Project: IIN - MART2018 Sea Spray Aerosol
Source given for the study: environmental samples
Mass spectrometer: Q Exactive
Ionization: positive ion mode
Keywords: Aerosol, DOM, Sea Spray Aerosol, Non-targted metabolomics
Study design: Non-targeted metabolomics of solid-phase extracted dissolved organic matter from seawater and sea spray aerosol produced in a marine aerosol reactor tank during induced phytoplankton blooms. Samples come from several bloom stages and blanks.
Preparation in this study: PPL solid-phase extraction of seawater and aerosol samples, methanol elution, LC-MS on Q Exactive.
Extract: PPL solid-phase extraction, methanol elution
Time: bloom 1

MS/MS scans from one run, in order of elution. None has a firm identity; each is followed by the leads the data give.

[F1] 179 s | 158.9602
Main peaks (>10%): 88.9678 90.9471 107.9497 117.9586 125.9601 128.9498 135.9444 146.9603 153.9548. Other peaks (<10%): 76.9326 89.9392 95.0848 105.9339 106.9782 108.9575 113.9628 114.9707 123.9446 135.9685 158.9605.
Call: Reads as inorganic or metal-containing ion. Estimated probability 0.80.

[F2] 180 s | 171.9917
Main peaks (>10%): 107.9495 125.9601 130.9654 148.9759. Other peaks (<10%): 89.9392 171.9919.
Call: Reads as inorganic or metal-containing ion. Estimated probability 0.80.

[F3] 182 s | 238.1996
Main peaks (>10%): 87.0436 [C4H7O2+] 88.0469 101.0591 [C5H9O2+] 113.0589 [C6H9O2+] 117.0902 [C6H13O2+] 126.0905 134.9031 193.1422 [C9H21O4+ loss of C2H7N] 196.1320. Other peaks (<10%): 84.0804 93.0693 [C7H9+] 95.0489 95.0851 99.0798 [C6H11O+] 100.0749 103.0749 111.0434 121.1005 124.1115 128.0693 135.0794 135.1003 [C6H15O3+] 150.9905 154.1219 [C9H16NO+ loss of C2H12O3] 175.0774 175.1322 [C9H19O3+ loss of C2H9NO] 178.0845 178.1209 197.0104 197.1165 206.1526 214.9138 215.0210 215.0583 220.0581 220.1681.
Call: Tentative composition C11H28NO4+. Estimated probability 0.53.

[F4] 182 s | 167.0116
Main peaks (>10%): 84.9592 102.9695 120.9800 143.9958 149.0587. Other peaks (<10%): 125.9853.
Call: Reads as inorganic or metal-containing ion. Estimated probability 0.80.

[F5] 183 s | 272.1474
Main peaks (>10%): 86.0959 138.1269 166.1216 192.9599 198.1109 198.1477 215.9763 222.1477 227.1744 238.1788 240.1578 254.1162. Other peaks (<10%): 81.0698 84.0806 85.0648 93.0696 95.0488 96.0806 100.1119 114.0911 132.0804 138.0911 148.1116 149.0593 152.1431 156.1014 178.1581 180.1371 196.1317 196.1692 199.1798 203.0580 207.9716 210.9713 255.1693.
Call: Precursor loses C2H2O3 to 198.1477. Candidate ion formulas, none certain: C13H22NO5+, score 0.67. Assuming C13H22NO5+: fragment formulas: 198.1477 C11H20NO2+, 198.1109 C10H16NO3+, 180.1371 C11H18NO+, 166.1216 C10H16NO+, 156.1014 C8H14NO2+, 152.1431 C10H18N+, 149.0593 C9H9O2+, 148.1116 C10H14N+, 138.1269 C9H16N+, 138.0911 C8H12NO+, 132.0804 C9H10N+, 114.0911 C6H12NO+, 96.0806 C6H10N+, 95.0488 C6H7O+, 86.0959 C5H12N+, 85.0648 C5H9O+. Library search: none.

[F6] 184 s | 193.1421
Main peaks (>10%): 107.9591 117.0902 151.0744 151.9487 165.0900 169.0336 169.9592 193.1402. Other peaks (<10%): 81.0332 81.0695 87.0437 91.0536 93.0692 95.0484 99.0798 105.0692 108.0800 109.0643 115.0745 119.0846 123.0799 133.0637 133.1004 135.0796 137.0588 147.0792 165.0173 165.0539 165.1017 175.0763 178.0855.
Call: Ion C9H21O4+, likely [M+H]+ of C9H20O4; structure open.

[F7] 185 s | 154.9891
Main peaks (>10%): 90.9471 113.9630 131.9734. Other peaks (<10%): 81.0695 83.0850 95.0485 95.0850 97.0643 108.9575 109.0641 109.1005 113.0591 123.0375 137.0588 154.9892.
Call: Likely iron adduct ion: FeC4H7N2O+. Estimated probability 0.92.

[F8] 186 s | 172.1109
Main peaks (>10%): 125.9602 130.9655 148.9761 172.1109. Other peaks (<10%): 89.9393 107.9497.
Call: Reads as inorganic or metal-containing ion. Estimated probability 0.80.

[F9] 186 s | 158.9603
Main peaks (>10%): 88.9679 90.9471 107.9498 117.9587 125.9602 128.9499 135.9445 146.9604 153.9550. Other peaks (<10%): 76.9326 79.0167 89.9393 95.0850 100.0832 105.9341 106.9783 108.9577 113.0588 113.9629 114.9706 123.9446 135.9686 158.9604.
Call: Reads as inorganic or metal-containing ion. Estimated probability 0.80.

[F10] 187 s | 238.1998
Main peaks (>10%): 117.0903 [C6H13O2+] 175.1317 [C9H19O3+ loss of C2H9NO] 193.1423 [C9H21O4+ loss of C2H7N]. Other peaks (<10%): 87.0437 99.0800 113.0591 124.1115 134.9031 196.1311 214.9139 215.0214 220.1314 220.1689 238.1996 [C11H28NO4+ precursor].
Call: Tentative composition C11H28NO4+. Class: Organooxygen compounds. Estimated probability 0.67.
Ranked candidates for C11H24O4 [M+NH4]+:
  1-[1-(1-ethoxypropan-2-yloxy)propan-2-yloxy]propan-2-ol, CCOCC(C)OCC(C)OCC(C)O: 0.12
  3-[3-(3-ethoxypropoxy)propoxy]propan-1-ol, CCOCCCOCCCOCCCO: 0.05
  not listed: 0.83

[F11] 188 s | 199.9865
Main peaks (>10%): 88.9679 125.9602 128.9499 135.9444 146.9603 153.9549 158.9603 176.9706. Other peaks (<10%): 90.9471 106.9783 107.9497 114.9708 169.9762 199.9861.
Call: Reads as inorganic or metal-containing ion. Estimated probability 0.80.

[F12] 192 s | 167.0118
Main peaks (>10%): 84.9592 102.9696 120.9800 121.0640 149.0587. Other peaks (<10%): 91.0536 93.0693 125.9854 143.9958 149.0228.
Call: Reads as inorganic or metal-containing ion. This scan alone may not settle the call. Estimated probability 0.78.

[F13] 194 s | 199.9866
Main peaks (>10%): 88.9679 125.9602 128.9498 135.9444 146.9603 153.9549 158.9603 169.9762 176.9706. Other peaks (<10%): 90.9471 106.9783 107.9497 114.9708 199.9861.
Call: Reads as inorganic or metal-containing ion. Estimated probability 0.80.

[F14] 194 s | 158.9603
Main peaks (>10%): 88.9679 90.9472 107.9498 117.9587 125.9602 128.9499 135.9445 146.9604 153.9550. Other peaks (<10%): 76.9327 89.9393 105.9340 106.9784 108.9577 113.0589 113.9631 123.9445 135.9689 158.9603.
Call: Reads as inorganic or metal-containing ion. Estimated probability 0.80.

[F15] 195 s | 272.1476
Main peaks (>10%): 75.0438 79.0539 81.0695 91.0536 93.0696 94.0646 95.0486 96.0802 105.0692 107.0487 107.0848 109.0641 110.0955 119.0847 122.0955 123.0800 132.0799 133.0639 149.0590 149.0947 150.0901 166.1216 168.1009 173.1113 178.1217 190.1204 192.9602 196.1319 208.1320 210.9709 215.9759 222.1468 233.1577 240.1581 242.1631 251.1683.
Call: Precursor loses CH2O2 + H2O to 208.1320, C6H10O5 to 110.0955. Small ions: 168.1009 C9H14NO2+, 166.1216 C10H16NO+, 150.0901 C9H12NO+, 149.0947 C10H13O+, 132.0799 C9H10N+, 123.0800 C8H11O+, 122.0955 C8H12N+, 119.0847 C9H11+, 110.0955 C7H12N+, 109.0641 C7H9O+, 107.0848 C8H11+, 107.0487 C7H7O+, 105.0692 C8H9+, 96.0802 C6H10N+, 95.0486 C6H7O+, 94.0646 C6H8N+, 93.0696 C7H9+, 91.0536 C7H7+, 81.0695 C6H9+, 79.0539 C6H7+, 75.0438 C3H7O2+. Possible markers: 91.0536 (benzyl or tropylium). No formula scored well. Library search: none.

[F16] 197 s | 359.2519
Main peaks (>10%): 86.0960 [C5H12N+] 88.0750 [C4H10NO+] 93.0693 [C7H9+] 111.0797 [C7H11O+] 112.0748 [C6H10NO+] 114.0905 [C6H12NO+] 130.0854 [C6H12NO2+] 147.1118 [C6H15N2O2+] 197.1635 [C11H21N2O+] 215.1741 [C11H23N2O2+] 257.1841 [C13H25N2O3+] 325.2469 359.2520 [C18H35N2O5+ precursor]. Other peaks (<10%): 84.0802 [C5H10N+] 91.0536 [C7H7+] 100.0750 110.0958 [C7H12N+] 138.1272 [C9H16N+] 146.1040 159.1117 [C7H15N2O2+] 200.1385 214.1654 228.1330 239.1740 [C13H23N2O2+] 279.2414 291.1890 [C13H27N2O5+ loss of C5H8].
Call: Tentative composition C18H35N2O5+. Estimated probability 0.65.
